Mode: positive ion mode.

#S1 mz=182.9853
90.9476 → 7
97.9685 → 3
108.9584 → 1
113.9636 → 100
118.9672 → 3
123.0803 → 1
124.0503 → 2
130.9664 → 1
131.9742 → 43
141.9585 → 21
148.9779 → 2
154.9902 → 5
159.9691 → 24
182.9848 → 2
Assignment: Reads as inorganic or metal-containing ion. Elutes at 3.8 min.

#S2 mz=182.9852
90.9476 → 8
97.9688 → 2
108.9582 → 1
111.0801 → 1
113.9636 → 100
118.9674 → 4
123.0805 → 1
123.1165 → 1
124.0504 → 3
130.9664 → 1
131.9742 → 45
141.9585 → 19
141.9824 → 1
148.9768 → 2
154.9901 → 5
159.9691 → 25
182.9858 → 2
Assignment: Reads as inorganic or metal-containing ion. Elutes at 4.1 min.

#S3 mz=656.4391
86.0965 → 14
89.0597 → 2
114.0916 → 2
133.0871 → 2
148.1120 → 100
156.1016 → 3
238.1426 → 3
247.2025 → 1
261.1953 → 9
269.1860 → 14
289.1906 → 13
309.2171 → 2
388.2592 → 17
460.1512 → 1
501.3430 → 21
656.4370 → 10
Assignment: Small ions: 148.1120 C10H14N+, 86.0965 C5H12N+. Elutes at 4.2 min.

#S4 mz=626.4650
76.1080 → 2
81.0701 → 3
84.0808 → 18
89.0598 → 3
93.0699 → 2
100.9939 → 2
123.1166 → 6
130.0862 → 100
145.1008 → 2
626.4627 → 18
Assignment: Small ions: 130.0862 C6H12NO2+, 123.1166 C9H15+, 84.0808 C5H10N+. Commonly read as 84.0808 (lysine or pipecolate immonium), though other structures fit. Tentative formulas, best first: C35H64NO8+ (score 0.21, explains 90%). Elutes at 4.3 min.

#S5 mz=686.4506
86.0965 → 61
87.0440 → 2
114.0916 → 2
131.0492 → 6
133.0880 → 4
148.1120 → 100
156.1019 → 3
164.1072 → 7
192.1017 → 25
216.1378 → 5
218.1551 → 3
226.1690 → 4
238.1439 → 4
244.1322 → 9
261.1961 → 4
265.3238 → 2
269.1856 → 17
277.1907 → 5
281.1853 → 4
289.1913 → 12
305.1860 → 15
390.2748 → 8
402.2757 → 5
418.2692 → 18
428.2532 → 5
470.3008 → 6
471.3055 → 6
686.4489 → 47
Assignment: Peaks explained: 148.1120 C10H14N+, 86.0965 C5H12N+. Tentative composition C37H60N5O7+. Elutes at 4.5 min.

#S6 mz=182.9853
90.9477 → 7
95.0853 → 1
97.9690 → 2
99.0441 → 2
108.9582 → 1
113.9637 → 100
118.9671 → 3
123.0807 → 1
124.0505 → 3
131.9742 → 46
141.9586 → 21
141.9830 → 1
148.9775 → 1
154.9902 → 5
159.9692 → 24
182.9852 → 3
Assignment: Reads as inorganic or metal-containing ion. Elutes at 4.2 min.

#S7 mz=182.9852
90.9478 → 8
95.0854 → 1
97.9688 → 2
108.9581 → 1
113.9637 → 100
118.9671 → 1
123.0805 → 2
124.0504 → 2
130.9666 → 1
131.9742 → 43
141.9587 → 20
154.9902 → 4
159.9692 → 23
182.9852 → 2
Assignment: Reads as inorganic or metal-containing ion. Elutes at 3.6 min.

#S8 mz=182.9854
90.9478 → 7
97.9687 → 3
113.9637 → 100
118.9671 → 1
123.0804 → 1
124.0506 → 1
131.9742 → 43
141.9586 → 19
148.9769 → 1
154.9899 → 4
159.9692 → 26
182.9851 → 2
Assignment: Reads as inorganic or metal-containing ion. Elutes at 3.7 min.

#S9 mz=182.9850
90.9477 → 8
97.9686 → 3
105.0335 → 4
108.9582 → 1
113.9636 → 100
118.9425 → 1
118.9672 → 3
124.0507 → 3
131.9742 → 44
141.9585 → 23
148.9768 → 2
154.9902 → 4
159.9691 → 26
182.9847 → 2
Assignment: Reads as inorganic or metal-containing ion. Elutes at 4.4 min.

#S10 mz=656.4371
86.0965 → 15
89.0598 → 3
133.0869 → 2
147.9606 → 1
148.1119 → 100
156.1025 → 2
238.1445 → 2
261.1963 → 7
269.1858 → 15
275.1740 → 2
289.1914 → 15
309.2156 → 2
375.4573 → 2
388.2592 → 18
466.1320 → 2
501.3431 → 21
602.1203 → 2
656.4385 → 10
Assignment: Small ions: 148.1119 C10H14N+, 86.0965 C5H12N+. Commonly read as 86.0965 (leucine or isoleucine immonium), though other structures fit. Elutes at 4.2 min.

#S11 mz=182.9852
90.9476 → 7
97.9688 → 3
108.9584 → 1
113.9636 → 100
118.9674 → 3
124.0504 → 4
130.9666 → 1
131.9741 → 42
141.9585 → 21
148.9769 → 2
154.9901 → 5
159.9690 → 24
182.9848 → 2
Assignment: Reads as inorganic or metal-containing ion. Elutes at 4.3 min.

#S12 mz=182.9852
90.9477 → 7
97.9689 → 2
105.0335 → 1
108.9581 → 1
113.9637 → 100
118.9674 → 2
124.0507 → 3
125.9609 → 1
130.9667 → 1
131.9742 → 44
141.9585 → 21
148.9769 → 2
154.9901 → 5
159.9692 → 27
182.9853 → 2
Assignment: Reads as inorganic or metal-containing ion. Elutes at 4.5 min.

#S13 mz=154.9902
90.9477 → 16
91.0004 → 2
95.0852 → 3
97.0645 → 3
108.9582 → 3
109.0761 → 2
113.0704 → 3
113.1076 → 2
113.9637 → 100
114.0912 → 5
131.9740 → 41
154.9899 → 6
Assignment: Reads as inorganic or metal-containing ion. Elutes at 4.2 min.

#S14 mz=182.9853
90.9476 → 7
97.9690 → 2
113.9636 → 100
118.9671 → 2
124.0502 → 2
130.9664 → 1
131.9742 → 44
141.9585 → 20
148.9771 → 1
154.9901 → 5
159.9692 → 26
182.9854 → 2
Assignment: Reads as inorganic or metal-containing ion. Elutes at 3.9 min.

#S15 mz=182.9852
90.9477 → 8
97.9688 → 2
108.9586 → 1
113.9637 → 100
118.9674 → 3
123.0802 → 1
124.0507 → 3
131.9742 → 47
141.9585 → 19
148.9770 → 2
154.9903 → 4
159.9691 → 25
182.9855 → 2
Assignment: Reads as inorganic or metal-containing ion. Elutes at 4.0 min.

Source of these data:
Organism: Tunicata
Instrument: Q Exactive
Preparation in this study: Frozen tunicate tissue extracted with dichloromethane-methanol (2:1); reverse phase C18 LC, ESI positive, Q Exactive.
Sample metadata: material: tunicate tissue; extract: dichloromethane-methanol (2:1); method: C18 reverse phase, ESI positive, Q Exactive
Study: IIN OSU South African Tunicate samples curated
